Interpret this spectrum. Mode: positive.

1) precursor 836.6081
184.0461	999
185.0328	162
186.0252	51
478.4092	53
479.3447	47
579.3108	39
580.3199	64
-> Ion formula probably C44H86NO13+. This scan alone may not settle the call. RT = 20.1 min.
Peak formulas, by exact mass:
  m/z 184.0461 C4H10NO7+
  m/z 185.0328 C7H7NO5+•
  m/z 186.0252 C3H8NO8+
  m/z 478.4092 C26H56NO6+

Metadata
Species: Homo sapiens
Mass spectrometer: LTQ Velos ETD
This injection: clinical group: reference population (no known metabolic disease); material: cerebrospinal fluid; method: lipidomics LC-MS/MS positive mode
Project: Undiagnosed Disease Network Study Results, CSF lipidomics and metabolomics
